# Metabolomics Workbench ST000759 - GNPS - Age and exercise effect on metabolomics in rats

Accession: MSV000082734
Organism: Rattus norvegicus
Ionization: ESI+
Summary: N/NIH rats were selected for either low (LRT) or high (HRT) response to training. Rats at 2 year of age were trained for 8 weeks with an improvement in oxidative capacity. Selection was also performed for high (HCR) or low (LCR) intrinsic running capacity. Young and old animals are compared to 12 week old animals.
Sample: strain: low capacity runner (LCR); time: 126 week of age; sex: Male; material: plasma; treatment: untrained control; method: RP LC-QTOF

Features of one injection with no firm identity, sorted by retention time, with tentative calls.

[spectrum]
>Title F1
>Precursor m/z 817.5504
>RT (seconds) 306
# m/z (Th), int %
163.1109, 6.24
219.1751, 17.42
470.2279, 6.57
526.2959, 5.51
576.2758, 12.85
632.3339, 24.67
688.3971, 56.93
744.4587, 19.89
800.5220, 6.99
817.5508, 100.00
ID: Best ion formula, uncertain: C48H73N4O7+. This scan alone may not settle the call. Estimated probability 0.71.

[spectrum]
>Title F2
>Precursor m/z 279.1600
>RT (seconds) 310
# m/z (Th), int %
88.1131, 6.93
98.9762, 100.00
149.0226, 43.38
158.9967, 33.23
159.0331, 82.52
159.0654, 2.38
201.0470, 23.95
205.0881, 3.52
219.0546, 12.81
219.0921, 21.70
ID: Reads as calcium adduct ion (CaC10H27N2O4+). Estimated probability 0.73.

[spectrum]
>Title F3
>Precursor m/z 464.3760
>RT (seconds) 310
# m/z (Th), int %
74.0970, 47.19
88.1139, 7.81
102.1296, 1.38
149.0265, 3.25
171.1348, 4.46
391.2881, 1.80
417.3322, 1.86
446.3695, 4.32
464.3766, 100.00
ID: Best ion formula, uncertain: C28H50NO4+. This scan alone may not settle the call. Estimated probability 0.71.

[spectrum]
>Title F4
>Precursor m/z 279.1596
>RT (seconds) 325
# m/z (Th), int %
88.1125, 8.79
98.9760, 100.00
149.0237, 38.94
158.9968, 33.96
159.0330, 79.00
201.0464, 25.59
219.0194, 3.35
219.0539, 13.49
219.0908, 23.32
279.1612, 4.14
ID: Reads as calcium adduct ion (CaC10H27N2O4+). Estimated probability 0.73.

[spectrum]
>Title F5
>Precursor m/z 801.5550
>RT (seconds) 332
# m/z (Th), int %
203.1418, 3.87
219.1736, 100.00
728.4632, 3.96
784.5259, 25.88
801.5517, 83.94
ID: Tentatively Irganox 3114, CC(C)(C)c1cc(Cn2c(=O)n(Cc3cc(C(C)(C)C)c(O)c(C(C)(C)C)c3)c(=O)n(Cc3cc(C(C)(C)C)c(O)c(C(C)(C)C)c3)c2=O)cc(C(C)(C)C)c1O (C48H69N3O6, [M+NH4]+). Likely class: Benzene and substituted derivatives. Estimated probability 0.66.
Structure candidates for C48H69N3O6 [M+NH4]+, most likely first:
  Irganox 3114, CC(C)(C)c1cc(Cn2c(=O)n(Cc3cc(C(C)(C)C)c(O)c(C(C)(C)C)c3)c(=O)n(Cc3cc(C(C)(C)C)c(O)c(C(C)(C)C)c3)c2=O)cc(C(C)(C)C)c1O, p=0.66
  other, p=0.34

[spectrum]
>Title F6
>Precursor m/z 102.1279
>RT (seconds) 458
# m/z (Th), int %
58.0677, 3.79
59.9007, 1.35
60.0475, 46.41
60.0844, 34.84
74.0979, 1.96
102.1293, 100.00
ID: Best ion formula, uncertain: C6H16N+.

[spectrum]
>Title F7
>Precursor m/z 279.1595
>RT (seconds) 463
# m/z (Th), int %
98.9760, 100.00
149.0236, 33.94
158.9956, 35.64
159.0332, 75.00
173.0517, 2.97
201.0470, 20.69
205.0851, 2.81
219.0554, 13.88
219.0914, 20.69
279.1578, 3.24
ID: Reads as calcium adduct ion (CaC10H27N2O4+). Estimated probability 0.73.

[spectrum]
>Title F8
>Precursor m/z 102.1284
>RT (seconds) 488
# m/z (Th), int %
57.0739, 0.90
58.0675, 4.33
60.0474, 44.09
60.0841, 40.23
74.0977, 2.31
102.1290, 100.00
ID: Best ion formula, uncertain: C6H16N+.

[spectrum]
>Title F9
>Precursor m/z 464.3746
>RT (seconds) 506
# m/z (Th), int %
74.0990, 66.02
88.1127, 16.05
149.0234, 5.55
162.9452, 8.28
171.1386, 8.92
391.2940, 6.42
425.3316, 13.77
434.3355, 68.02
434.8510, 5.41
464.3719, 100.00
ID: Best ion formula, uncertain: C28H50NO4+. This scan alone may not settle the call.

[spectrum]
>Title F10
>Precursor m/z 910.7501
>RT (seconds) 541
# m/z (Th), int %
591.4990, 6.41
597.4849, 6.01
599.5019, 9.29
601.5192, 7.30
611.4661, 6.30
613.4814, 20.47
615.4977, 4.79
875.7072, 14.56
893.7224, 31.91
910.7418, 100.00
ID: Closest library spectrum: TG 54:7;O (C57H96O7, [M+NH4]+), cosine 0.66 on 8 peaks; too weak to name it. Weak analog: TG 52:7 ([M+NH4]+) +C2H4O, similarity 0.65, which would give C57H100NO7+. Formula: undetermined. Neutral losses: NH3 to 893.7224.

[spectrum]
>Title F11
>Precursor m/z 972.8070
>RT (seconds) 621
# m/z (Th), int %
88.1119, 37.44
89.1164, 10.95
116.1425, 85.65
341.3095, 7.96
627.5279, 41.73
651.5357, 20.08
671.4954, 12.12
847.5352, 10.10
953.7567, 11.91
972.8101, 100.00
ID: The ion is C63H106NO6+.

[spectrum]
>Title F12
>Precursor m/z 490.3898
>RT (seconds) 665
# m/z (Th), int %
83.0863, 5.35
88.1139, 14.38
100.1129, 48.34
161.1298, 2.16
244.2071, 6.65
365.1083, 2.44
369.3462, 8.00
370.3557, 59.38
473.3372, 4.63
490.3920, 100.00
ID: Best ion formula, uncertain: C30H52NO4+. This scan alone may not settle the call.

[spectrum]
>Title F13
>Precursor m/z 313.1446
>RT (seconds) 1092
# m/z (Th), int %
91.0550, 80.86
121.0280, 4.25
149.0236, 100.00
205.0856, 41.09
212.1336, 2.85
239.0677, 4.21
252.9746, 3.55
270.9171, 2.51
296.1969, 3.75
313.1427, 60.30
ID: [M+H]+ of C19H20O4; probably Benzyl butyl phthalate, CCCCOC(=O)c1ccccc1C(=O)OCc1ccccc1 or a near isomer. Likely class: Benzene and substituted derivatives. Estimated probability 0.80.
Structure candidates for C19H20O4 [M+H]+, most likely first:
  Benzyl butyl phthalate, CCCCOC(=O)c1ccccc1C(=O)OCc1ccccc1, p=0.44
  other, p=0.56

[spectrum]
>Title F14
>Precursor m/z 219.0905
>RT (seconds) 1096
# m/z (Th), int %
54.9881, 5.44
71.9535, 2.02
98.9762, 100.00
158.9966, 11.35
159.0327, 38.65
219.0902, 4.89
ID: Likely metal adduct ion. Estimated probability 0.71.

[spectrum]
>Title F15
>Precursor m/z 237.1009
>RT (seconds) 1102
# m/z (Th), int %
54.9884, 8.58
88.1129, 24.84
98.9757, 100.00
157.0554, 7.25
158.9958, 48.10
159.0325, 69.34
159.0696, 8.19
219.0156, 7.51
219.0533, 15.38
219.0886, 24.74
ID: Likely metal adduct ion. Estimated probability 0.64.
